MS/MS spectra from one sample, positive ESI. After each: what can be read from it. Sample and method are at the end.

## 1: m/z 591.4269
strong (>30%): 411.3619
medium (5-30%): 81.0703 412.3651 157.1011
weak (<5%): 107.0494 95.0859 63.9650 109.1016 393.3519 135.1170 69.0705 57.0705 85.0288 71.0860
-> Small ions: 157.1011 C12H13+, 81.0703 C6H9+. RT 7.8 min.

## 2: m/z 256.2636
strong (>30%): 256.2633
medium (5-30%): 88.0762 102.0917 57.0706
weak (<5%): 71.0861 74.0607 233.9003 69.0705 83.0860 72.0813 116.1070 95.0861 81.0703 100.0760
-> Small ions: 116.1070 C6H14NO+, 102.0917 C5H12NO+, 100.0760 C5H10NO+, 88.0762 C4H10NO+, 83.0860 C6H11+, 72.0813 C4H10N+, 71.0861 C5H11+, 69.0705 C5H9+. RT 7.9 min.

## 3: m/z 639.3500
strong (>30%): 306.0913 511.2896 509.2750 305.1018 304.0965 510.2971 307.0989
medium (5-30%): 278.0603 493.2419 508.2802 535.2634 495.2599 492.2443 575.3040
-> Unknown. RT 7.7 min.

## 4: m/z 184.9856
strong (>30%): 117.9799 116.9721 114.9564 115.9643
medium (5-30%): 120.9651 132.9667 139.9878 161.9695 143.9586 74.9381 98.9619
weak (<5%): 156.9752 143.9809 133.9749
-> Likely inorganic or metal-containing ion. RT 7.8 min.

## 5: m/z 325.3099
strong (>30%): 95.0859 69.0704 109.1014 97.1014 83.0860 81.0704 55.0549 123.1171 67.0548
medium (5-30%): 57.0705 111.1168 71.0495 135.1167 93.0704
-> Small ions: 123.1171 C9H15+, 111.1168 C8H15+, 109.1014 C8H13+, 97.1014 C7H13+, 95.0859 C7H11+, 93.0704 C7H9+, 83.0860 C6H11+, 81.0704 C6H9+, 71.0495 C4H7O+, 69.0704 C5H9+, 67.0548 C5H7+. RT 7.6 min.

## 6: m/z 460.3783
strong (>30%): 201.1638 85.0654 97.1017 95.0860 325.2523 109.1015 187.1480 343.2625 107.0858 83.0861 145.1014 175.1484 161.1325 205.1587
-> Small ions: 161.1325 C12H17+, 145.1014 C11H13+, 109.1015 C8H13+, 107.0858 C8H11+, 97.1017 C7H13+, 95.0860 C7H11+, 85.0654 C5H9O+, 83.0861 C6H11+. RT 7.7 min.

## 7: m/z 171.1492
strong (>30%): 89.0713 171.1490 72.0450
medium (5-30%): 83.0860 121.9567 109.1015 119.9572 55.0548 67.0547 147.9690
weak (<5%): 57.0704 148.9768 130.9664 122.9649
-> Small ions: 109.1015 C8H13+, 89.0713 C3H9N2O+, 83.0860 C6H11+, 72.0450 C3H6NO+, 67.0547 C5H7+, 55.0548 C4H7+. RT 7.7 min.

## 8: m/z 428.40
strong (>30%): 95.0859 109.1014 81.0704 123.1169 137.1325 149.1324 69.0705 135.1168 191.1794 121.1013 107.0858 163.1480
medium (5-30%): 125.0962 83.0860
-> Small ions: 163.1480 C12H19+, 149.1324 C11H17+, 137.1325 C10H17+, 135.1168 C10H15+, 125.0962 C8H13O+, 123.1169 C9H15+, 121.1013 C9H13+, 109.1014 C8H13+, 107.0858 C8H11+, 95.0859 C7H11+, 83.0860 C6H11+, 81.0704 C6H9+, 69.0705 C5H9+. RT 7.9 min.

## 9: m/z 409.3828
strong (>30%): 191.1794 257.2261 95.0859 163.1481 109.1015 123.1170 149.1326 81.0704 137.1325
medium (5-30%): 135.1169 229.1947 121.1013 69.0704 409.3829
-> Small ions: 163.1481 C12H19+, 149.1326 C11H17+, 137.1325 C10H17+, 135.1169 C10H15+, 123.1170 C9H15+, 121.1013 C9H13+, 109.1015 C8H13+, 95.0859 C7H11+, 81.0704 C6H9+, 69.0704 C5H9+. RT 7.9 min.

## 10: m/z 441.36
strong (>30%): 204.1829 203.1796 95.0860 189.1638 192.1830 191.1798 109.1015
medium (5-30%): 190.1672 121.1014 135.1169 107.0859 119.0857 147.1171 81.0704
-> Small ions: 147.1171 C11H15+, 135.1169 C10H15+, 121.1014 C9H13+, 119.0857 C9H11+, 109.1015 C8H13+, 107.0859 C8H11+, 95.0860 C7H11+, 81.0704 C6H9+. RT 7.9 min.

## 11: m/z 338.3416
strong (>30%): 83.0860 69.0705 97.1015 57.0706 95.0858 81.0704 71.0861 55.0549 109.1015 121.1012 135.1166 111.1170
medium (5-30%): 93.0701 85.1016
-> Small ions: 121.1012 C9H13+, 111.1170 C8H15+, 109.1015 C8H13+, 97.1015 C7H13+, 95.0858 C7H11+, 93.0701 C7H9+, 85.1016 C6H13+, 83.0860 C6H11+, 81.0704 C6H9+, 71.0861 C5H11+, 69.0705 C5H9+. RT 7.7 min.

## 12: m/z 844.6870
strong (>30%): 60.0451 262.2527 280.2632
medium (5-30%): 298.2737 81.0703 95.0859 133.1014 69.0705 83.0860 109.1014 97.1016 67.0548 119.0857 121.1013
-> Small ions: 133.1014 C10H13+, 121.1013 C9H13+, 119.0857 C9H11+, 109.1014 C8H13+, 97.1016 C7H13+, 95.0859 C7H11+, 83.0860 C6H11+, 81.0703 C6H9+, 69.0705 C5H9+, 67.0548 C5H7+. RT 7.8 min.

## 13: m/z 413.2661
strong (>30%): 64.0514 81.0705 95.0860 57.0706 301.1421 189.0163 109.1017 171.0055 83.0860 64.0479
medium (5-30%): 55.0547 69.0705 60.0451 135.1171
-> Small ions: 135.1171 C10H15+, 109.1017 C8H13+, 95.0860 C7H11+, 83.0860 C6H11+, 81.0705 C6H9+, 55.0547 C4H7+. RT 7.8 min.

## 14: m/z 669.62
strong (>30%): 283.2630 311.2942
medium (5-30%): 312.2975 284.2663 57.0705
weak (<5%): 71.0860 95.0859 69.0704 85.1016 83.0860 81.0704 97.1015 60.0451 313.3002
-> Ion formula probably C41H82NO5+. RT 8.0 min.

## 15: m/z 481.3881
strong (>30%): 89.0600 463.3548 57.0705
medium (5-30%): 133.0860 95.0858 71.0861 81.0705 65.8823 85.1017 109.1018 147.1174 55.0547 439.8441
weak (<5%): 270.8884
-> Small ions: 147.1174 C11H15+, 133.0860 C6H13O3+, 109.1018 C8H13+, 95.0858 C7H11+, 89.0600 C4H9O2+, 85.1017 C6H13+, 81.0705 C6H9+, 71.0861 C5H11+, 55.0547 C4H7+. Commonly read as 133.0860 (polyethylene glycol unit), 89.0600 (polyethylene glycol unit), though other structures fit. RT 7.9 min.

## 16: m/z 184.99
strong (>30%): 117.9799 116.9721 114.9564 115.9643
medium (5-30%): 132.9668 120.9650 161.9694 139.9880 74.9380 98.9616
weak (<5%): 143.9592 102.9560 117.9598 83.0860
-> Likely inorganic or metal-containing ion. RT 7.6 min.

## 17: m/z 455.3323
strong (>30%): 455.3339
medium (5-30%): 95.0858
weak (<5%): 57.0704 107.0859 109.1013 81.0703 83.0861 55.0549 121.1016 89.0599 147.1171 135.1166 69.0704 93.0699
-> Small ions: 147.1171 C11H15+, 121.1016 C9H13+, 109.1013 C8H13+, 107.0859 C8H11+, 95.0858 C7H11+, 93.0699 C7H9+, 89.0599 C4H9O2+, 83.0861 C6H11+, 81.0703 C6H9+, 69.0704 C5H9+, 57.0704 C4H9+. Commonly read as 89.0599 (polyethylene glycol unit), though other structures fit. RT 7.8 min.

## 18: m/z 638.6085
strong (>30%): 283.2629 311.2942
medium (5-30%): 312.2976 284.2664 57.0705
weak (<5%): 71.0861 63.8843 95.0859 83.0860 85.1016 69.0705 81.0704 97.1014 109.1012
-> Small ions: 57.0705 C4H9+. RT 8.0 min.

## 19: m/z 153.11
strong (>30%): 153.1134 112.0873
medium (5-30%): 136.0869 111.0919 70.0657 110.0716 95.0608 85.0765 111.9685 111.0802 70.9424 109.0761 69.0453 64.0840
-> Small ions: 85.0765 C4H9N2+, 70.0657 C4H8N+. Commonly read as 70.0657 (proline immonium), though other structures fit. RT 7.9 min.

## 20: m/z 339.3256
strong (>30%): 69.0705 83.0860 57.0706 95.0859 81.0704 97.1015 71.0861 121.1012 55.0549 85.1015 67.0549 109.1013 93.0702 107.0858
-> Small ions: 121.1012 C9H13+, 109.1013 C8H13+, 107.0858 C8H11+, 97.1015 C7H13+, 95.0859 C7H11+, 93.0702 C7H9+, 85.1015 C6H13+, 83.0860 C6H11+, 81.0704 C6H9+, 71.0861 C5H11+, 69.0705 C5H9+. RT 7.6 min.

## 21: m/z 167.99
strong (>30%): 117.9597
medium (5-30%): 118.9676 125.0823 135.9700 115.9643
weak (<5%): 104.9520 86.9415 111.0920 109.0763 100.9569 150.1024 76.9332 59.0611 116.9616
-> Likely inorganic or metal-containing ion. RT 7.9 min.

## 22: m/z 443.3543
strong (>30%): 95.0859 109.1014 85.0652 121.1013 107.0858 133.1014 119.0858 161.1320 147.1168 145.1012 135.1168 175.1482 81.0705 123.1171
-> Small ions: 147.1168 C11H15+, 145.1012 C11H13+, 135.1168 C10H15+, 133.1014 C10H13+, 123.1171 C9H15+, 121.1013 C9H13+, 119.0858 C9H11+, 109.1014 C8H13+, 107.0858 C8H11+, 95.0859 C7H11+, 85.0652 C5H9O+, 81.0705 C6H9+. RT 7.8 min.

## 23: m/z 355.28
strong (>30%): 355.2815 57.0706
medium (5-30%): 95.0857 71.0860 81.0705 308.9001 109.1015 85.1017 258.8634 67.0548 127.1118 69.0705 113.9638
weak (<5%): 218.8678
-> Small ions: 127.1118 C8H15O+, 109.1015 C8H13+, 95.0857 C7H11+, 85.1017 C6H13+, 81.0705 C6H9+, 71.0860 C5H11+, 67.0548 C5H7+. RT 7.7 min.

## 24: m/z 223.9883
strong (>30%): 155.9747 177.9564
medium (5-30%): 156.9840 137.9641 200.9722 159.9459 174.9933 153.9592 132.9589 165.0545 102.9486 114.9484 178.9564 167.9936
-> Likely inorganic or metal-containing ion. RT 7.8 min.

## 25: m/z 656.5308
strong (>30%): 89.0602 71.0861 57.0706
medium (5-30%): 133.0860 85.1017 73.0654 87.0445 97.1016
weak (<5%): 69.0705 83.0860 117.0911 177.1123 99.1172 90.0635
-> Small ions: 133.0860 C6H13O3+, 97.1016 C7H13+, 89.0602 C4H9O2+, 87.0445 C4H7O2+, 85.1017 C6H13+, 73.0654 C4H9O+, 71.0861 C5H11+. Commonly read as 133.0860 (polyethylene glycol unit), 89.0602 (polyethylene glycol unit), though other structures fit. RT 8.1 min.

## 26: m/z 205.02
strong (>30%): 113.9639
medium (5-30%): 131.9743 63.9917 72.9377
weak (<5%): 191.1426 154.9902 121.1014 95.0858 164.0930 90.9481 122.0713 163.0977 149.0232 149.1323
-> Likely inorganic or metal-containing ion. RT 7.9 min.

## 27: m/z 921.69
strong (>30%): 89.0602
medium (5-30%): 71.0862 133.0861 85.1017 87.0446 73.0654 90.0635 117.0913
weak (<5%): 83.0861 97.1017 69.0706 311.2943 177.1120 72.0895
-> [M+NH4]+ of C46H94O16; a weak lead is CCCCCCCCCCCCCCCCOCCOCCOCCOCCOCCOCCOCCOCCOCCOCCOCCOCCOCCOCCOCCO or something close to it. The selected precursor is its M+1 isotope peak. RT 8.1 min.

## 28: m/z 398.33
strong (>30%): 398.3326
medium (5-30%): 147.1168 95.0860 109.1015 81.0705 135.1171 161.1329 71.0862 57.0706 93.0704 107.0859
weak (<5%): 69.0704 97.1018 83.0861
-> Small ions: 161.1329 C12H17+, 147.1168 C11H15+, 135.1171 C10H15+, 109.1015 C8H13+, 107.0859 C8H11+, 97.1018 C7H13+, 95.0860 C7H11+, 93.0704 C7H9+, 83.0861 C6H11+, 81.0705 C6H9+, 69.0704 C5H9+. RT 8.2 min.

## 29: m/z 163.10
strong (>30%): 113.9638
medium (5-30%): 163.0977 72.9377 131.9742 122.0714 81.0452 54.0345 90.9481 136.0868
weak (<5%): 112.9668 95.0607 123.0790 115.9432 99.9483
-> Small ions: 81.0452 C4H5N2+. RT 8.0 min.

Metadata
Species: Euphorbiaceae
Acquired on: Q-Exactive Plus
Preparation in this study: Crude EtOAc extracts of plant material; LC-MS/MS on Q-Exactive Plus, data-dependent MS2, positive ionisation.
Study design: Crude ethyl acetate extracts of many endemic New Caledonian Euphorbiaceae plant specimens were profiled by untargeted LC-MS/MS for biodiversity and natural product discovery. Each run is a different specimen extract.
Method: Q-Exactive Plus, ddMS2, positive mode
Extract: ethyl acetate
Material: plant crude extract
Setting: New Caledonia
Project: New Caledonian Euphorbiaceae part2
